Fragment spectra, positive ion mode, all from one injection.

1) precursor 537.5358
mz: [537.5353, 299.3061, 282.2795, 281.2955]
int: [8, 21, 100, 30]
label: ["C34H69N2O2+ (precursor)", "C18H39N2O+", "C18H36NO+", "C18H37N2+"]
Interpretation: [M+H]+ of C34H68N2O2; probably N-[2-(hexadecanoylamino)ethyl]hexadecanamide, CCCCCCCCCCCCCCCC(=O)NCCNC(=O)CCCCCCCCCCCCCCC or a near isomer. Class: Fatty Acyls. Confidence 0.73. Observed at 11.2 min.
Possible structures for C34H68N2O2 [M+H]+ (probability): N-[2-(hexadecanoylamino)ethyl]hexadecanamide, CCCCCCCCCCCCCCCC(=O)NCCNC(=O)CCCCCCCCCCCCCCC 73%; 2-hexyl-N-[2-(2-hexyldecanoylamino)ethyl]decanamide, CCCCCCCCC(CCCCCC)C(=O)NCCNC(=O)C(CCCCCC)CCCCCCCC 4%; not listed 23%

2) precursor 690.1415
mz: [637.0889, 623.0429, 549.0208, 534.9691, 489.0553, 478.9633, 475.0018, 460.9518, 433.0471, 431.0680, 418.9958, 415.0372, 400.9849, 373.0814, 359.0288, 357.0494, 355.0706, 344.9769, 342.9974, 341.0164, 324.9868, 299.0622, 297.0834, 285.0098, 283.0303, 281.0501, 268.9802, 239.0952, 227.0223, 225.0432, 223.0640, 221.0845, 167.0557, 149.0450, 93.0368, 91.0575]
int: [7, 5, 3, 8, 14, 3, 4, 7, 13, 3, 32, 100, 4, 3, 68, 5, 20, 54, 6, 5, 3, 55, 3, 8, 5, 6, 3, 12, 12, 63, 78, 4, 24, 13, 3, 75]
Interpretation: Reads as siloxane background ion. Confidence 0.95. Observed at 11.2 min.

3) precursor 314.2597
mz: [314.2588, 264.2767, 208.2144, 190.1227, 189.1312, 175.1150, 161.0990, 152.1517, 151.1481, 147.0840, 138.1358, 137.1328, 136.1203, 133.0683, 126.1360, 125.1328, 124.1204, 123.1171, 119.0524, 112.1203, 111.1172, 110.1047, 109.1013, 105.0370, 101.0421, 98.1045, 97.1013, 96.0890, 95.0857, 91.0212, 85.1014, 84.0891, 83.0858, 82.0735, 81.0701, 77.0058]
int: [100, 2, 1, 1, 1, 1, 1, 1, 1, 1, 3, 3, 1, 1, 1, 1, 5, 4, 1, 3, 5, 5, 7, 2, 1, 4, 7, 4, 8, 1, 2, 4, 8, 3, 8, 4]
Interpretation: Tentative composition C19H37OS+. What was isolated is the M+1 isotope of that ion. Confidence 0.54. Observed at 11.2 min.

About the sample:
Source given for the study: environmental samples
Mass spectrometer: Q Exactive
Study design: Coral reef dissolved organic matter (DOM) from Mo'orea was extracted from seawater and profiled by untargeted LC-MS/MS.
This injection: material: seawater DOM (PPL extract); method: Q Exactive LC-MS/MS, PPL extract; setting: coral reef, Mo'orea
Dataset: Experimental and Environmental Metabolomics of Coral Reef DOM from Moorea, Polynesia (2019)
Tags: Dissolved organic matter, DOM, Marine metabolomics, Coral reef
